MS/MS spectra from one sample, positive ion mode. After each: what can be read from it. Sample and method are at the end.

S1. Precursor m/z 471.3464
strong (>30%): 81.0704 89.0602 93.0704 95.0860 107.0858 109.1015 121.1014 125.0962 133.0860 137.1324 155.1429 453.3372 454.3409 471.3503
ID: Neutral losses: H2O to 453.3372. Low-mass fragments fit 155.1429 C10H19O+, 137.1324 C10H17+, 133.0860 C6H13O3+, 109.1015 C8H13+, 107.0858 C8H11+, 95.0860 C7H11+, 93.0704 C7H9+, 89.0602 C4H9O2+, 81.0704 C6H9+. Possible markers: 133.0860 (polyethylene glycol unit), 89.0602 (polyethylene glycol unit). No confident formula. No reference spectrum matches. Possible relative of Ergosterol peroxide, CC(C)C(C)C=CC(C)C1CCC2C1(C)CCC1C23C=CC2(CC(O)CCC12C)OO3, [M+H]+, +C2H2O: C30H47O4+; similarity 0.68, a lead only. Elutes at 306 s.

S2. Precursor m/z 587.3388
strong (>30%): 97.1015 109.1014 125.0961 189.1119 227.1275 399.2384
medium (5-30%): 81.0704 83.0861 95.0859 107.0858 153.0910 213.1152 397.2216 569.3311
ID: Ion formula probably C30H51O11+. Elutes at 301 s.
Fragment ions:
  81.0704: C6H9+
  83.0861: C6H11+
  95.0859: C7H11+
  97.1015: C7H13+
  107.0858: C8H11+
  109.1014: C8H13+
  153.0910: C9H13O2+
  189.1119: C9H17O4+
  227.1275: C12H19O4+
  397.2216: C21H33O7+
  399.2384: C21H35O7+
  569.3311: C30H49O10+ (H2O lost)

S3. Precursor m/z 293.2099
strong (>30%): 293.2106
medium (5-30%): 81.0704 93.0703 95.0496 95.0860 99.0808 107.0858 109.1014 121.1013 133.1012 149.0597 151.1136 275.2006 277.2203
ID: Composition C18H29O3+; not identified further. Likely class: Fatty Acyls. (p = 1.00). Elutes at 306 s.
Fragment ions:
  81.0704: C6H9+
  93.0703: C7H9+
  95.0496: C6H7O+
  95.0860: C7H11+
  99.0808: C6H11O+
  107.0858: C8H11+
  109.1014: C8H13+
  133.1012: C10H13+
  149.0597: C9H9O2+
  275.2006: C18H27O2+ (H2O lost)
  293.2106: precursor

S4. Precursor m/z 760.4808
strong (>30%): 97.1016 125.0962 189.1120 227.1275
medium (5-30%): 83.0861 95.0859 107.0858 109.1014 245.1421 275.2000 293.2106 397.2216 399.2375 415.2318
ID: Likely formula C39H66O13 ([M+NH4]+, ion C39H70NO13+). (p = 0.87). Elutes at 310 s.
Fragment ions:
  83.0861: C6H11+
  95.0859: C7H11+
  97.1016: C7H13+
  107.0858: C8H11+
  109.1014: C8H13+
  189.1120: C9H17O4+
  227.1275: C12H19O4+
  245.1421: C15H19NO2+•
  275.2000: C18H27O2+
  293.2106: C18H29O3+
  397.2216: C21H33O7+
  399.2375: C21H35O7+
  415.2318: C21H35O8+

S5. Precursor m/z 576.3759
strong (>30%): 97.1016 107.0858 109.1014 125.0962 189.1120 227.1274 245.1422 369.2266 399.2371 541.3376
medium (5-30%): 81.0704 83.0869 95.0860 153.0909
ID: Ion formula probably C29H54NO10+. Elutes at 301 s.
Fragment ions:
  81.0704: C6H9+
  95.0860: C7H11+
  97.1016: C7H13+
  107.0858: C8H11+
  109.1014: C8H13+
  153.0909: C9H13O2+
  189.1120: C9H17O4+
  227.1274: C12H19O4+
  369.2266: C20H33O6+
  399.2371: C21H35O7+
  541.3376: C29H49O9+ (H2O + NH3 lost)

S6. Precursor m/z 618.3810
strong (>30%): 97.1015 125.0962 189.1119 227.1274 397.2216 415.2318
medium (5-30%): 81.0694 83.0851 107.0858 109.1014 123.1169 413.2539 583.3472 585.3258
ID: Ion formula probably C31H56NO11+. Elutes at 307 s.
Fragment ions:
  81.0694: C6H9+
  83.0851: C6H11+
  97.1015: C7H13+
  107.0858: C8H11+
  109.1014: C8H13+
  123.1169: C9H15+
  189.1119: C9H17O4+
  227.1274: C12H19O4+
  397.2216: C21H33O7+
  413.2539: C22H37O7+
  415.2318: C21H35O8+
  583.3472: C31H51O10+ (H2O + NH3 lost)

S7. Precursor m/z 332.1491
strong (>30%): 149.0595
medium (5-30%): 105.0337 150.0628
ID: [M+NH4]+ of C18H18O5, probably Diethylene glycol dibenzoate, O=C(OCCOCCOC(=O)c1ccccc1)c1ccccc1. Likely class: Benzene and substituted derivatives. (p = 0.86). Elutes at 309 s.
Fragment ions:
  105.0337: C7H5O+ benzoyl
  149.0595: C9H9O2+
Chance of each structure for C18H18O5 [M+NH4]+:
  Diethylene glycol dibenzoate, O=C(OCCOCCOC(=O)c1ccccc1)c1ccccc1 (0.86)
  none of these (0.14)

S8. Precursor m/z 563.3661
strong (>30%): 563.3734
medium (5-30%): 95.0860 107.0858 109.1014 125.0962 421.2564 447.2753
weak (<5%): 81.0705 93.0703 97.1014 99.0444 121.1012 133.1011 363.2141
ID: Low-mass fragments fit 133.1011 C10H13+, 109.1014 C8H13+, 107.0858 C8H11+, 99.0444 C5H7O2+, 97.1014 C7H13+, 95.0860 C7H11+, 93.0703 C7H9+, 81.0705 C6H9+. No confident formula. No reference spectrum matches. Elutes at 305 s.

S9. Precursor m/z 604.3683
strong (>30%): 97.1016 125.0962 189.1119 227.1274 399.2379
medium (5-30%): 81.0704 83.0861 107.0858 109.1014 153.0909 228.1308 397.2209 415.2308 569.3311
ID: Ion formula probably C30H54NO11+. Elutes at 301 s.
Fragment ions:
  81.0704: C6H9+
  83.0861: C6H11+
  97.1016: C7H13+
  107.0858: C8H11+
  109.1014: C8H13+
  153.0909: C9H13O2+
  189.1119: C9H17O4+
  227.1274: C12H19O4+
  397.2209: C21H33O7+
  399.2379: C21H35O7+
  569.3311: C30H49O10+ (H2O + NH3 lost)

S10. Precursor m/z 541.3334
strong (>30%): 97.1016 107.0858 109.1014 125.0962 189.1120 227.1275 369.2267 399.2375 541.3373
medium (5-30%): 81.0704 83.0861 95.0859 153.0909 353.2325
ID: Ion formula probably C27H50NaO9+. This spectrum alone may not be enough to confirm it. (p = 0.61). Elutes at 303 s.
Fragment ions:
  81.0704: C6H9+
  83.0861: C6H11+
  95.0859: C7H11+
  97.1016: C7H13+
  107.0858: C8H11+
  109.1014: C8H13+
  153.0909: C9H13O2+
  189.1120: C9H17O4+
  227.1275: C12H19O4+
  353.2325: C20H33O5+
  369.2267: C20H33O6+
  399.2375: C21H35O7+
  541.3373: precursor
Chance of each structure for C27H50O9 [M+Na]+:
  CCCCCCCCC(CC(=O)O)OC(=O)CC(CCCCCCC)OC1OC(C)C(O)C(O)C1O (in silico) (0.08)
  CCCCCCCC(CC(=O)OC)OC(=O)CC(CCCCCCC)OC1OC(C)C(O)C(O)C1O (in silico) (0.03)
  none of these (0.89)

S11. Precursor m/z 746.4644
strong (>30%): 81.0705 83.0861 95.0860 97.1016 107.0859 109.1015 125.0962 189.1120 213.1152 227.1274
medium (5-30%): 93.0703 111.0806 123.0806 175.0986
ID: Low-mass fragments fit 111.0806 C7H11O+, 109.1015 C8H13+, 107.0859 C8H11+, 97.1016 C7H13+, 95.0860 C7H11+, 93.0703 C7H9+, 83.0861 C6H11+, 81.0705 C6H9+. No confident formula. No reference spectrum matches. Elutes at 308 s.

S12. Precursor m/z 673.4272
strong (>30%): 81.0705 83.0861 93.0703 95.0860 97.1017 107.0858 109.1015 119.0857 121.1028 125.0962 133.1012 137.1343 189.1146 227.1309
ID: Low-mass fragments fit 133.1012 C10H13+, 119.0857 C9H11+, 109.1015 C8H13+, 107.0858 C8H11+, 97.1017 C7H13+, 95.0860 C7H11+, 93.0703 C7H9+, 83.0861 C6H11+, 81.0705 C6H9+. No confident formula. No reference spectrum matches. Elutes at 309 s.

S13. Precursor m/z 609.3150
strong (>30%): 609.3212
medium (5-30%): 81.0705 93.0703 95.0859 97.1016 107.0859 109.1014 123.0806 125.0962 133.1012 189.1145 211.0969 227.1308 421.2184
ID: Low-mass fragments fit 133.1012 C10H13+, 109.1014 C8H13+, 107.0859 C8H11+, 97.1016 C7H13+, 95.0859 C7H11+, 93.0703 C7H9+, 81.0705 C6H9+. No confident formula. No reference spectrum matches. Elutes at 307 s.

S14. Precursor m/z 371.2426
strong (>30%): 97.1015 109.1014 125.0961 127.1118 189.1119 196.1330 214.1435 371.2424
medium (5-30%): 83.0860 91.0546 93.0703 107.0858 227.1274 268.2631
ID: Likely formula C20H34O6 ([M+H]+, ion C20H35O6+). (p = 0.81). Elutes at 304 s.
Fragment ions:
  83.0860: C6H11+
  91.0546: C7H7+
  93.0703: C7H9+
  97.1015: C7H13+
  107.0858: C8H11+
  109.1014: C8H13+
  127.1118: C8H15O+
  189.1119: C9H17O4+
  227.1274: C12H19O4+
  371.2424: precursor

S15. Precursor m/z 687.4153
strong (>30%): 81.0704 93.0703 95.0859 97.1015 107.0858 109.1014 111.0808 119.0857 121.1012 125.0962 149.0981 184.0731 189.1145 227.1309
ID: Low-mass fragments fit 119.0857 C9H11+, 111.0808 C7H11O+, 109.1014 C8H13+, 107.0858 C8H11+, 97.1015 C7H13+, 95.0859 C7H11+, 93.0703 C7H9+, 81.0704 C6H9+. Ranked ion formulas (unconfirmed): C45H55N2O4+ 0.13. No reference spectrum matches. Elutes at 301 s.

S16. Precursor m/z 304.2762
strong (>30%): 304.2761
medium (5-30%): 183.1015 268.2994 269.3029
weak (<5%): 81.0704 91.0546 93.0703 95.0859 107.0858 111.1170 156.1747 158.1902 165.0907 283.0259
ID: Neutral losses: HCl to 268.2994. Low-mass fragments fit 158.1902 C10H24N+, 156.1747 C10H22N+, 111.1170 C8H15+, 107.0858 C8H11+, 95.0859 C7H11+, 93.0703 C7H9+, 91.0546 C7H7+, 81.0704 C6H9+. No confident formula. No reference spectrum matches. Elutes at 305 s.

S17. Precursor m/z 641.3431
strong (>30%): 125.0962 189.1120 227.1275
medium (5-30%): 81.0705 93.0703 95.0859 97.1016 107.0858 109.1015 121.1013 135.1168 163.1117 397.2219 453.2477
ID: Low-mass fragments fit 163.1117 C11H15O+, 135.1168 C10H15+, 109.1015 C8H13+, 107.0858 C8H11+, 97.1016 C7H13+, 95.0859 C7H11+, 93.0703 C7H9+, 81.0705 C6H9+. Ranked ion formulas (unconfirmed): C35H49N2O9+ 0.23. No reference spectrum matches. Elutes at 306 s.

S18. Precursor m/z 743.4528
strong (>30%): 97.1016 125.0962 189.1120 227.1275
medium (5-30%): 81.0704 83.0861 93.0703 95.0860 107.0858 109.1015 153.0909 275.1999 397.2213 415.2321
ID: Low-mass fragments fit 109.1015 C8H13+, 107.0858 C8H11+, 97.1016 C7H13+, 95.0860 C7H11+, 93.0703 C7H9+, 83.0861 C6H11+, 81.0704 C6H9+. Ranked ion formulas (unconfirmed): C46H63O8+ 0.22. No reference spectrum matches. Elutes at 310 s.

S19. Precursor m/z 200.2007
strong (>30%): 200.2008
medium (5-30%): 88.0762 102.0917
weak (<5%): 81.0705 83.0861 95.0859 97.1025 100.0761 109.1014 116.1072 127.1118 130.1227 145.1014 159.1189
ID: [M+H]+ of C12H25NO; probably Dodecanamide, CCCCCCCCCCCC(N)=O or a near isomer. (p = 0.74). Elutes at 308 s.
Fragment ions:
  81.0705: C6H9+
  83.0861: C6H11+
  88.0762: C4H10NO+
  95.0859: C7H11+
  100.0761: C5H10NO+
  102.0917: C5H12NO+ (C7H14 lost)
  109.1014: C8H13+ (C4H13NO lost)
  116.1072: C6H14NO+ (C6H12 lost)
  127.1118: C8H15O+ (C4H11N lost)
  130.1227: C7H16NO+ (C5H10 lost)
  200.2008: precursor
Chance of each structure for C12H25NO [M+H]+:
  Dodecanamide, CCCCCCCCCCCC(N)=O (0.74)
  none of these (0.26)

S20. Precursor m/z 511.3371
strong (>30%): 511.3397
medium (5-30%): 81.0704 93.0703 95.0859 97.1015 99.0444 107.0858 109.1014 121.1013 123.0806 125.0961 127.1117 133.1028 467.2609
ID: Ion formula probably C30H48NaO5+. (p = 0.62). Elutes at 306 s.
Fragment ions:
  81.0704: C6H9+
  93.0703: C7H9+
  95.0859: C7H11+
  97.1015: C7H13+
  99.0444: C5H7O2+
  107.0858: C8H11+
  109.1014: C8H13+
  127.1117: C8H15O+
  511.3397: precursor

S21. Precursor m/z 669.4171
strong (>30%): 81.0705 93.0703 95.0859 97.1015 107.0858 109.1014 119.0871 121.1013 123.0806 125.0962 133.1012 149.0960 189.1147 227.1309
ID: Low-mass fragments fit 133.1012 C10H13+, 109.1014 C8H13+, 107.0858 C8H11+, 97.1015 C7H13+, 95.0859 C7H11+, 93.0703 C7H9+, 81.0705 C6H9+. Ranked ion formulas (unconfirmed): C31H61N2O13+ 0.26. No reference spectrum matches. Elutes at 302 s.

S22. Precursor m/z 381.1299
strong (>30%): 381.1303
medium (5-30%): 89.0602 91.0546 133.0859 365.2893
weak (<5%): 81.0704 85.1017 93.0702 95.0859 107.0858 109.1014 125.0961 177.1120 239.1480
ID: Tentatively Triethylene glycol dibenzoate, O=C(OCCOCCOCCOC(=O)c1ccccc1)c1ccccc1 (C20H22O6, [M+Na]+). This ion alone may not settle the call. (p = 0.63). Elutes at 303 s.
Fragment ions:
  81.0704: C6H9+
  85.1017: C6H13+
  89.0602: C4H9O2+
  91.0546: C7H7+
  93.0702: C7H9+
  95.0859: C7H11+
  107.0858: C8H11+
  109.1014: C8H13+
  133.0859: C6H13O3+
  177.1120: C8H17O4+
  381.1303: precursor

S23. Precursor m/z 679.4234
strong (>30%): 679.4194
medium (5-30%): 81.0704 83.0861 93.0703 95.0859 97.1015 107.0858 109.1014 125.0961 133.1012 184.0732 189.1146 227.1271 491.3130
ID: Low-mass fragments fit 133.1012 C10H13+, 109.1014 C8H13+, 107.0858 C8H11+, 97.1015 C7H13+, 95.0859 C7H11+, 93.0703 C7H9+, 83.0861 C6H11+, 81.0704 C6H9+. No confident formula. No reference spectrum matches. Elutes at 309 s.

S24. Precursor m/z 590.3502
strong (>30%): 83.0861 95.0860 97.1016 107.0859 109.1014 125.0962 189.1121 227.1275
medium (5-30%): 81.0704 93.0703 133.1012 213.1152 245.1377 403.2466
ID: Ion formula probably C29H52NO11+. This scan alone may not settle the call. (p = 0.57). Elutes at 303 s.
Fragment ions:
  81.0704: C6H9+
  83.0861: C6H11+
  93.0703: C7H9+
  95.0860: C7H11+
  97.1016: C7H13+
  107.0859: C8H11+
  109.1014: C8H13+
  133.1012: C10H13+
  189.1121: C9H17O4+
  213.1152: C14H15NO+•
  227.1275: C12H19O4+
  245.1377: C12H21O5+

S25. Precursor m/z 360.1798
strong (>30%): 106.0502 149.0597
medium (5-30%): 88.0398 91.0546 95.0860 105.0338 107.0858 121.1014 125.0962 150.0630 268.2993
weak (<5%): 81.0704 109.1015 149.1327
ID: Ion formula probably C20H26NO5+. This scan alone may not settle the call. (p = 0.71). Elutes at 303 s.
Fragment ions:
  81.0704: C6H9+
  91.0546: C7H7+
  95.0860: C7H11+
  105.0338: C7H5O+
  107.0858: C8H11+
  109.1015: C8H13+
  149.0597: C9H9O2+

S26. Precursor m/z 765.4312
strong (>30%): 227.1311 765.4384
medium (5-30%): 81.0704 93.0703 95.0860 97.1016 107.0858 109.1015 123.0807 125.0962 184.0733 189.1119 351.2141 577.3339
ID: Low-mass fragments fit 109.1015 C8H13+, 107.0858 C8H11+, 97.1016 C7H13+, 95.0860 C7H11+, 93.0703 C7H9+, 81.0704 C6H9+. No confident formula. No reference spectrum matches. Elutes at 309 s.

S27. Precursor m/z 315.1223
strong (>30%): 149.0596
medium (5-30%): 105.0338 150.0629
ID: [M+H]+ of C18H18O5; probably Diethylene glycol dibenzoate, O=C(OCCOCCOC(=O)c1ccccc1)c1ccccc1 or a near isomer. (p = 0.89). Elutes at 309 s.
Fragment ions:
  105.0338: C7H5O+
  149.0596: C9H9O2+
Chance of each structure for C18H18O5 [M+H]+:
  Diethylene glycol dibenzoate, O=C(OCCOCCOC(=O)c1ccccc1)c1ccccc1 (0.42)
  none of these (0.58)

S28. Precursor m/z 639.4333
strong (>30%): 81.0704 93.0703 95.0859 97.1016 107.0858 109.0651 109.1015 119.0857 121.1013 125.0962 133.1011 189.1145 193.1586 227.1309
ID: Low-mass fragments fit 133.1011 C10H13+, 119.0857 C9H11+, 109.1015 C8H13+, 109.0651 C7H9O+, 107.0858 C8H11+, 97.1016 C7H13+, 95.0859 C7H11+, 93.0703 C7H9+, 81.0704 C6H9+. Ranked ion formulas (unconfirmed): C31H64N2O9P+ 0.38; C33H59N4O8+ 0.11. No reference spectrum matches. Elutes at 309 s.

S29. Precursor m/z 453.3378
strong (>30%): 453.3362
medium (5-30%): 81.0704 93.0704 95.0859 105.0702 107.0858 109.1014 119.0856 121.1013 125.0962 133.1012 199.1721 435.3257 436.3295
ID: Composition C30H45O3+; not identified further. (p = 0.98). Elutes at 306 s.
Fragment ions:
  81.0704: C6H9+
  93.0704: C7H9+
  95.0859: C7H11+
  105.0702: C8H9+
  107.0858: C8H11+
  109.1014: C8H13+
  119.0856: C9H11+
  133.1012: C10H13+
  435.3257: C30H43O2+ (H2O lost)
  453.3362: precursor

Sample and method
Source given for the study: drinking fountain
MS platform: Q Exactive
Preparation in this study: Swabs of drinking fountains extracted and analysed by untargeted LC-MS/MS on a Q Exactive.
Setting: public drinking fountain
Material: drinking fountain swab
Project: Wide MS Course Human Habitat Group 5
Accession: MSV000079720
